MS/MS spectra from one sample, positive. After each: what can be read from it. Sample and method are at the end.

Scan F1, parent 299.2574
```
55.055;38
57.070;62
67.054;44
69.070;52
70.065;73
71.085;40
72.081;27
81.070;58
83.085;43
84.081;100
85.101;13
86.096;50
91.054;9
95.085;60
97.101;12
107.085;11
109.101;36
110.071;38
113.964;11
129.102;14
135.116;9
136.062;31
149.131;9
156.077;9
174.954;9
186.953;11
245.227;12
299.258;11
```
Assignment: Neutral losses: 3 H2O to 245.227. Low-mass fragments fit 95.085 C7H11+, 86.096 C5H12N+, 84.081 C5H10N+, 81.070 C6H9+, 70.065 C4H8N+, 69.070 C5H9+, 67.054 C5H7+, 57.070 C4H9+. RT = 1.5 min

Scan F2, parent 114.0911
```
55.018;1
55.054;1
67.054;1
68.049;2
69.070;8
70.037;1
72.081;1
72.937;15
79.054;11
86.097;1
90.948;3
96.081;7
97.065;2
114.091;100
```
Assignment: [M+H]+ of C6H11NO; best candidate, uncertain: Caprolactam, OC1=NCCCCC1. Estimated probability 0.52. RT = 1.5 min.
Candidates, with the chance of each: Caprolactam, OC1=NCCCCC1 as [M+H]+: 52%; Aminocaproic acid, NCCCCCC(=O)O as [M+H-H2O]+: 4%; none of these: 44%

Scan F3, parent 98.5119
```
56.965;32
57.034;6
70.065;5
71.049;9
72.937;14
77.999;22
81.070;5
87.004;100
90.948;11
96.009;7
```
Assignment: No confident match or formula. RT = 1.5 min

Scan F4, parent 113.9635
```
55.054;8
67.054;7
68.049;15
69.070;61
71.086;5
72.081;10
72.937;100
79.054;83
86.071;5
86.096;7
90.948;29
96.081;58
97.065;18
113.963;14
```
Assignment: Probably not a sample metabolite as such: iron adduct ion, FeC2H4NO+. Estimated probability 0.97. RT = 1.5 min

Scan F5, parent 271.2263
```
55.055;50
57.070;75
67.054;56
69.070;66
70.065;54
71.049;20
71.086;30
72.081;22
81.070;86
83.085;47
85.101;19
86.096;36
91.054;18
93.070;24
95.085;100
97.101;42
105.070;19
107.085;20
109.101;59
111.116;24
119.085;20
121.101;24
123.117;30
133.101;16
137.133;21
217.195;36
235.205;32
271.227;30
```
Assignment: Neutral losses: 2 H2O to 235.205, 3 H2O to 217.195. Low-mass fragments fit 109.101 C8H13+, 95.085 C7H11+, 81.070 C6H9+, 70.065 C4H8N+, 69.070 C5H9+, 67.054 C5H7+, 57.070 C4H9+, 55.055 C4H7+. RT = 1.5 min

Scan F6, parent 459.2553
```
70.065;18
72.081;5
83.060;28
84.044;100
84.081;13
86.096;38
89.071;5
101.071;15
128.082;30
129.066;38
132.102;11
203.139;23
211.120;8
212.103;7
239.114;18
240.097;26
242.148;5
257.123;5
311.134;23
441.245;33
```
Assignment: C19H35N6O7+; most likely C19H34N6O7 as [M+H]+. No structure assigned. This scan alone may not settle the call. Estimated probability 0.86. RT = 1.5 min

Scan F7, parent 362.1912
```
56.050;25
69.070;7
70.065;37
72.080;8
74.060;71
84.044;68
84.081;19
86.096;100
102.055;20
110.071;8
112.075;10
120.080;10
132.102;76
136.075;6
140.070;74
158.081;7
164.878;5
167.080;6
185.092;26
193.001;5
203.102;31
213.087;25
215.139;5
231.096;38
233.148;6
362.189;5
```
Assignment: [M+H]+ of C15H27N3O7; a weak lead is Thr-Glu-Ile, CCC(C)C(NC(=O)C(CCC(=O)O)NC(=O)C(N)C(C)O)C(=O)O or something close to it. Estimated probability 0.51. RT = 1.5 min.
Candidates for C15H27N3O7 [M+H]+, with the chance of each: Thr-Glu-Leu, CC(C)CC(NC(=O)C(CCC(=O)O)NC(=O)C(N)C(C)O)C(=O)O: 25%; Thr-Glu-Ile, CCC(C)C(NC(=O)C(CCC(=O)O)NC(=O)C(N)C(C)O)C(=O)O: 9%; none of these: 66%

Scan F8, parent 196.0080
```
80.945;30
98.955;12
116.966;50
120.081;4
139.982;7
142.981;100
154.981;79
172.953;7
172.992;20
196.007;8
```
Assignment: Reads as inorganic or metal-containing ion. Estimated probability 0.80. RT = 1.5 min

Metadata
Acquired on: Q Exactive
Study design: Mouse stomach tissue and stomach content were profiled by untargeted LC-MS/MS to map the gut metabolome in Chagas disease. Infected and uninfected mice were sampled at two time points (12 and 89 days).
Sample: run type: pooled QC; method: C8 reverse phase, positive ESI, Q Exactive Plus, ddMS2
Dataset: Mice GIMap Stomach Positive
Accession: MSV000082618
